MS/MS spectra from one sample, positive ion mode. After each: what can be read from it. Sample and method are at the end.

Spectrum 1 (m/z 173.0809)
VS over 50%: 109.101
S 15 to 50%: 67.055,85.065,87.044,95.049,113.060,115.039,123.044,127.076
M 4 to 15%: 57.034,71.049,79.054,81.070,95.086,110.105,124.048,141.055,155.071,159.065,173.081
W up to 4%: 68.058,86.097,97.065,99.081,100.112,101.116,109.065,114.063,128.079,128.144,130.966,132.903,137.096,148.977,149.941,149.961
Composition C8H13O4+; not identified further. Estimated probability 0.98. It comes off at 2.9 min.
Annotated peaks: 57.034: C3H5O+ loss of C5H8O3; 67.055: C5H7+ loss of C3H6O4; 71.049: C4H7O+ loss of C4H6O3; 79.054: C6H7+ loss of C2H6O4; 81.070: C6H9+ loss of C2H4O4; 85.065: C5H9O+ loss of C3H4O3; 87.044: C4H7O2+ loss of C4H6O2; 95.049: C6H7O+ loss of C2H6O3; 95.086: C7H11+ loss of CH2O4; 113.060: C6H9O2+ loss of C2H4O2; 115.039: C5H7O3+ loss of C3H6O; 123.044: C7H7O2+ loss of CH6O2; 127.076: C7H11O2+ loss of CH2O2; 141.055: C7H9O3+ loss of CH4O; 155.071: C8H11O3+ loss of H2O; 159.065: C7H11O4+ loss of CH2; 173.081: C8H13O4+ (precursor)

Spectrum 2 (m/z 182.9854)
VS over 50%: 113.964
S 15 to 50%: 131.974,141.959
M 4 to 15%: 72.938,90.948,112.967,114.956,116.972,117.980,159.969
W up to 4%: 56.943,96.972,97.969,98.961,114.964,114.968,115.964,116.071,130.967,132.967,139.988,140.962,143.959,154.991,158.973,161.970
Reads as inorganic or metal-containing ion. Estimated probability 0.80. It comes off at 4.6 min.

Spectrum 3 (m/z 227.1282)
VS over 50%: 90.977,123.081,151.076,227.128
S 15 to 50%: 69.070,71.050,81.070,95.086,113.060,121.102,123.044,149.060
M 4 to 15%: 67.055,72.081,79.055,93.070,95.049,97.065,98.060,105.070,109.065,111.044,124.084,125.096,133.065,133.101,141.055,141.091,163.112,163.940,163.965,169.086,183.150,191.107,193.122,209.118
C12H19O4+; most likely C12H18O4 as [M+H]+. No structure assigned. Estimated probability 0.72. It comes off at 3.1 min.
Annotated peaks: 67.055: C5H7+ loss of C7H12O4; 69.070: C5H9+ loss of C7H10O4; 71.050: C4H7O+ loss of C8H12O3; 79.055: C6H7+ loss of C6H12O4; 81.070: C6H9+ loss of C6H10O4; 93.070: C7H9+ loss of C5H10O4; 95.049: C6H7O+ loss of C6H12O3; 95.086: C7H11+ loss of C5H8O4; 97.065: C6H9O+ loss of C6H10O3; 105.070: C8H9+ loss of C4H10O4; 109.065: C7H9O+ loss of C5H10O3; 111.044: C6H7O2+ loss of C6H12O2; 113.060: C6H9O2+ loss of C6H10O2; 121.102: C9H13+ loss of C3H6O4; 123.044: C7H7O2+ loss of C5H12O2; 123.081: C8H11O+ loss of C4H8O3; 125.096: C8H13O+ loss of C4H6O3; 133.065: C9H9O+ loss of C3H10O3; 133.101: C10H13+ loss of C2H6O4; 141.055: C7H9O3+ loss of C5H10O; 141.091: C8H13O2+ loss of C4H6O2; 149.060: C9H9O2+ loss of C3H10O2; 151.076: C9H11O2+ loss of C3H8O2; 163.112: C11H15O+ loss of CH2O2 + H2O; 169.086: C9H13O3+ loss of C3H6O; 191.107: C12H15O2+ loss of 2 H2O; 209.118: C12H17O3+ loss of H2O; 227.128: C12H19O4+ (precursor)
Possible structures for C12H18O4 [M+H]+ (probability): 10% bis(prop-2-enyl) hexanedioate, C=CCOC(=O)CCCCC(=O)OCC=C; 90% other

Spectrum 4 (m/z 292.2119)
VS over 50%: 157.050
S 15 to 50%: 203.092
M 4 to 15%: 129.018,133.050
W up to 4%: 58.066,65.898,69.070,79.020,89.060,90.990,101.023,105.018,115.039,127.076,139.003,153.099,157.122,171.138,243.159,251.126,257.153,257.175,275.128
C14H30NO5+; most likely C14H26O5 as [M+NH4]+. No structure assigned. This scan alone may not settle the call. Estimated probability 0.88. It comes off at 3.5 min.
Annotated peaks: 129.018: C5H5O4+ loss of C9H25NO; 133.050: C5H9O4+ loss of C9H21NO; 157.050: C7H9O4+ loss of C7H21NO
Possible structures for C14H26O5 [M+NH4]+ (probability): 17% 8-(6-hydroxyhexoxy)-8-oxooctanoic acid, O=C(O)CCCCCCC(=O)OCCCCCCO; 83% other

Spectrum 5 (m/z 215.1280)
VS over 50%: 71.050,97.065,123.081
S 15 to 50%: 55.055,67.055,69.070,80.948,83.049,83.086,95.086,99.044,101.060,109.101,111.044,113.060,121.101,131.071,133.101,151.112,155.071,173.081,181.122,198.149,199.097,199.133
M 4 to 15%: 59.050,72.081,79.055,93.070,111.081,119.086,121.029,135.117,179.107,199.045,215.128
Best ion formula, uncertain: C11H19O4+. Estimated probability 0.88. It comes off at 3.0 min.
Annotated peaks: 55.055: C4H7+ loss of C7H12O4; 59.050: C3H7O+ loss of C8H12O3; 67.055: C5H7+ loss of C6H12O4; 69.070: C5H9+ loss of C6H10O4; 71.050: C4H7O+ loss of C7H12O3; 79.055: C6H7+ loss of C5H12O4; 83.049: C5H7O+ loss of C6H12O3; 83.086: C6H11+ loss of C5H8O4; 93.070: C7H9+ loss of C4H10O4; 95.086: C7H11+ loss of C4H8O4; 97.065: C6H9O+ loss of C5H10O3; 99.044: C5H7O2+ loss of C6H12O2; 101.060: C5H9O2+ loss of C6H10O2; 109.101: C8H13+ loss of C3H6O4; 111.044: C6H7O2+ loss of C5H12O2; 111.081: C7H11O+ loss of C4H8O3; 113.060: C6H9O2+ loss of C5H10O2; 119.086: C9H11+ loss of C2H8O4; 121.101: C9H13+ loss of C2H6O4; 123.081: C8H11O+ loss of C3H8O3; 131.071: C6H11O3+ loss of C5H8O; 133.101: C10H13+ loss of CH6O4; 135.117: C10H15+ loss of CH4O4; 151.112: C10H15O+ loss of CH2O2 + H2O; 155.071: C8H11O3+ loss of C3H8O; 173.081: C8H13O4+ loss of C3H6; 179.107: C11H15O2+ loss of 2 H2O; 199.097: C10H15O4+ loss of CH4; 215.128: C11H19O4+ (precursor)

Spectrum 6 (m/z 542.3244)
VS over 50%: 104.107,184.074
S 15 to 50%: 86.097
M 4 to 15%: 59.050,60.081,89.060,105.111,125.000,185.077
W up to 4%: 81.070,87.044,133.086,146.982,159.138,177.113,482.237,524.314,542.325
Probably LPC 20:5, C28H48NO7P, as [M+H]+. Estimated probability 0.81. It comes off at 4.7 min.
Annotated peaks: 59.050: C3H7O+; 60.081: C3H10N+; 86.097: C5H12N+; 104.107: C5H14NO+; 125.000: C2H6O4P+; 184.074: C5H15NO4P+; 542.325: C28H49NO7P+ (precursor)

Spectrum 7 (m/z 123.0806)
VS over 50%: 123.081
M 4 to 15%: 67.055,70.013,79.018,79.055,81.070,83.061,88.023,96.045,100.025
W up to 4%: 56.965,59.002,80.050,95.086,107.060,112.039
C8H11O+; most likely C8H10O as [M+H]+. No structure assigned. It comes off at 3.4 min.

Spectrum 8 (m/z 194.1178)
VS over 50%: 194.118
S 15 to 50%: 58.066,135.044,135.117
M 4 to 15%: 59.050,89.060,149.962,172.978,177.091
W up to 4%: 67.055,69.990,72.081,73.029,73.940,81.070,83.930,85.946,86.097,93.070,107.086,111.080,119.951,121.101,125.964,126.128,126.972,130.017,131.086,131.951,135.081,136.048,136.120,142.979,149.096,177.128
Best ion formula, uncertain: C11H16NO2+. Estimated probability 0.66. It comes off at 3.0 min.
Annotated peaks: 58.066: C3H8N+ loss of C8H8O2; 59.050: C3H7O+ loss of C8H9NO; 73.029: C3H5O2+ loss of C8H11N; 86.097: C5H12N+ loss of C6H4O2; 93.070: C7H9+ loss of C4H7NO2; 107.086: C8H11+ loss of C3H5NO2; 111.080: C7H11O+ loss of C4H5NO; 121.101: C9H13+ loss of C2H3NO2; 131.086: C10H11+ loss of CH5NO2; 135.044: C8H7O2+ loss of C3H9N; 135.081: C9H11O+ loss of C2H5NO; 135.117: C10H15+ loss of CHNO2; 149.096: C10H13O+ loss of CH3NO; 177.091: C11H13O2+ loss of NH3; 194.118: C11H16NO2+ (precursor)
Possible structures for C11H16NO2 [M]+ (probability): 35% (3-carboxyphenyl)methyl-trimethylazanium, C[N+](C)(C)Cc1cccc(C(=O)O)c1; 5% (4-carboxyphenyl)methyl-trimethylazanium, C[N+](C)(C)Cc1ccc(C(=O)O)cc1; 60% other

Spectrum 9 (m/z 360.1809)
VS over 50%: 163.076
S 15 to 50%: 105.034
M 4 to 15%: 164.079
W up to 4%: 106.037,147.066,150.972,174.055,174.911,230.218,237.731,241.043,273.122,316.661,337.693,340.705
Tentatively Di(propylene glycol) dibenzoate, CC(COCC(C)OC(=O)c1ccccc1)OC(=O)c1ccccc1 (C20H22O5, [M+NH4]+). Estimated probability 0.63. It comes off at 3.0 min.
Annotated peaks: 105.034: C7H5O+; 163.076: C10H11O2+ loss of C10H15NO3
Possible structures for C20H22O5 [M+NH4]+ (probability): 63% Di(propylene glycol) dibenzoate, CC(COCC(C)OC(=O)c1ccccc1)OC(=O)c1ccccc1; 14% 2-(2-benzoyloxypropoxy)propyl benzoate, CC(COC(=O)c1ccccc1)OCC(C)OC(=O)c1ccccc1; 6% 2-(1-benzoyloxypropan-2-yloxy)propyl benzoate, CC(COC(=O)c1ccccc1)OC(C)COC(=O)c1ccccc1; 4% 3-(3-benzoyloxypropoxy)propyl benzoate, O=C(OCCCOCCCOC(=O)c1ccccc1)c1ccccc1; 13% other

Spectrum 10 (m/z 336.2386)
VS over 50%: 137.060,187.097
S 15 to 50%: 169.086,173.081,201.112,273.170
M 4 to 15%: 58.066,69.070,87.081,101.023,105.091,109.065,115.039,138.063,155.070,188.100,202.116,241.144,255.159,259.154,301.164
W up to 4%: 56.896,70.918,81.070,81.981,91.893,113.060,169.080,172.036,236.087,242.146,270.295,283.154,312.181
C16H34NO6+; most likely C16H30O6 as [M+NH4]+. No structure assigned. This scan alone may not settle the call. Estimated probability 0.82. It comes off at 3.1 min.
Annotated peaks: 69.070: C5H9+; 87.081: C5H11O+; 101.023: C4H5O3+; 105.091: C5H13O2+; 109.065: C7H9O+; 115.039: C5H7O3+; 137.060: C8H9O2+ loss of C8H25NO4; 155.070: C8H11O3+ loss of C8H23NO3; 169.086: C9H13O3+ loss of C7H21NO3; 173.081: C8H13O4+ loss of C8H21NO2; 241.144: C13H21O4+ loss of C3H13NO2; 255.159: C14H23O4+ loss of C2H11NO2; 259.154: C13H23O5+ loss of C3H11NO; 273.170: C14H25O5+ loss of C2H9NO
Possible structures for C16H30O6 [M+NH4]+ (probability): 11% 7,8-dihydroxyhexadecanedioic acid, O=C(O)CCCCCCCC(O)C(O)CCCCCC(=O)O; 89% other

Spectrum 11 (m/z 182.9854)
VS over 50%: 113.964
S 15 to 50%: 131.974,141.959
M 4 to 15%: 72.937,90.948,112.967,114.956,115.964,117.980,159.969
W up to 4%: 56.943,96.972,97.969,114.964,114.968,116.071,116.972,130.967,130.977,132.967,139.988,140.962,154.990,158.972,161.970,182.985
Reads as inorganic or metal-containing ion. Estimated probability 0.80. It comes off at 4.3 min.

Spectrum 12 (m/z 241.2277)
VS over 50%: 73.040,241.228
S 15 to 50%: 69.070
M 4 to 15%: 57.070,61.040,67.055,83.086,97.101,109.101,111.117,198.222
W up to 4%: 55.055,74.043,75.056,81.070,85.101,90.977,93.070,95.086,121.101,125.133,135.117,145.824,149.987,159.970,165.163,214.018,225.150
C14H29N2O+; most likely C14H28N2O as [M+H]+. No structure assigned. Estimated probability 0.88. It comes off at 4.0 min.
Annotated peaks: 55.055: C4H7+ loss of C10H22N2O; 57.070: C4H9+ loss of C10H20N2O; 67.055: C5H7+ loss of C9H22N2O; 69.070: C5H9+ loss of C9H20N2O; 73.040: C2H5N2O+ loss of C12H24; 83.086: C6H11+ loss of C8H18N2O; 97.101: C7H13+ loss of C7H16N2O; 109.101: C8H13+ loss of C6H16N2O; 111.117: C8H15+ loss of C6H14N2O; 198.222: C13H28N+ loss of HNCO; 241.228: C14H29N2O+ (precursor)
Possible structures for C14H28N2O [M+H]+ (probability): 8% 4-undecylimidazolidin-2-one, CCCCCCCCCCCC1CNC(=O)N1; 7% 5,5-dipentyl-1,3-diazinan-2-one, CCCCCC1(CCCCC)CNC(=O)NC1; 4% 4,5,6-tri(propan-2-yl)-1,3-diazepan-2-one, CC(C)C1CNC(=O)NC(C(C)C)C1C(C)C; 3% CCCCCC1(CCCCC)CCNC(=O)N1 (in silico); 78% other

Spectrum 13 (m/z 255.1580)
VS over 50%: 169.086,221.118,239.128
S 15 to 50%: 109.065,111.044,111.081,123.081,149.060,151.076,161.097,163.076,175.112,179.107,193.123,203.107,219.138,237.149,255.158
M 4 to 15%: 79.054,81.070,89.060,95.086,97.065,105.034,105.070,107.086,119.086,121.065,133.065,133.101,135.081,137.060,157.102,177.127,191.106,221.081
Low-mass fragments fit 169.086 C9H13O3+, 151.076 C9H11O2+, 135.081 C9H11O+, 133.101 C10H13+, 123.081 C8H11O+, 121.065 C8H9O+, 119.086 C9H11+, 111.081 C7H11O+, 111.044 C6H7O2+, 109.065 C7H9O+, 107.086 C8H11+, 105.070 C8H9+, 97.065 C6H9O+, 95.086 C7H11+, 89.060 C4H9O2+, 81.070 C6H9+, 79.054 C6H7+. It comes off at 3.2 min.

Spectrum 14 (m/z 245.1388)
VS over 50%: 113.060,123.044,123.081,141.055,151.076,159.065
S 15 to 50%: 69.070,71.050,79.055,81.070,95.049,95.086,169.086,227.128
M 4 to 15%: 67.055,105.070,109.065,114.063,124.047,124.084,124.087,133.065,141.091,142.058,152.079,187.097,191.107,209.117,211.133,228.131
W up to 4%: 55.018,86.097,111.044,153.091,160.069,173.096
C12H21O5+; most likely C12H20O5 as [M+H]+. No structure assigned. Estimated probability 0.87. It comes off at 3.1 min.
Annotated peaks: 67.055: C5H7+ loss of C7H14O5; 69.070: C5H9+ loss of C7H12O5; 71.050: C4H7O+ loss of C8H14O4; 79.055: C6H7+ loss of C6H14O5; 81.070: C6H9+ loss of C6H12O5; 95.049: C6H7O+ loss of C6H14O4; 95.086: C7H11+ loss of C5H10O5; 105.070: C8H9+ loss of C4H12O5; 109.065: C7H9O+ loss of C5H12O4; 113.060: C6H9O2+ loss of C6H12O3; 123.044: C7H7O2+ loss of C5H14O3; 123.081: C8H11O+ loss of C4H10O4; 133.065: C9H9O+ loss of C3H12O4; 141.055: C7H9O3+ loss of C5H12O2; 141.091: C8H13O2+ loss of C4H8O3; 151.076: C9H11O2+ loss of C3H10O3; 159.065: C7H11O4+ loss of C5H10O; 169.086: C9H13O3+ loss of C3H8O2; 187.097: C9H15O4+ loss of C3H6O; 191.107: C12H15O2+ loss of 3 H2O; 209.117: C12H17O3+ loss of 2 H2O; 227.128: C12H19O4+ loss of H2O

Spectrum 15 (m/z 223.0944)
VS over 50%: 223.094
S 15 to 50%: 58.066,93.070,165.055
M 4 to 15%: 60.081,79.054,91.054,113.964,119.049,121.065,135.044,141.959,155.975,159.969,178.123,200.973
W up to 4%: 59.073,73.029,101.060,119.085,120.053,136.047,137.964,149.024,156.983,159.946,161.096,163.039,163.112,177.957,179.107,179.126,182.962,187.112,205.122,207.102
C10H16NaO4+; most likely C10H16O4 as [M+Na]+. No structure assigned. It comes off at 2.8 min.

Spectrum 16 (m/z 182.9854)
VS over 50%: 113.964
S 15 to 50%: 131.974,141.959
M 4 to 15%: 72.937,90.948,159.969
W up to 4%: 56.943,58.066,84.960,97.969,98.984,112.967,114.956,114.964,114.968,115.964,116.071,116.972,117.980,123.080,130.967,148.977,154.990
Reads as inorganic or metal-containing ion. Estimated probability 0.80. It comes off at 3.0 min.

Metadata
Organism or sample type: Mus musculus
MS platform: Q Exactive
Preparation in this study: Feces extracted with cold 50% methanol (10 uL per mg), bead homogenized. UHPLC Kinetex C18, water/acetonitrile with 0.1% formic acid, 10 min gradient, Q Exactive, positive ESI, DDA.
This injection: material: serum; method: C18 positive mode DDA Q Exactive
Title: Maternal Infant Mouse Antibiotics
Keywords: antibiotics, milk
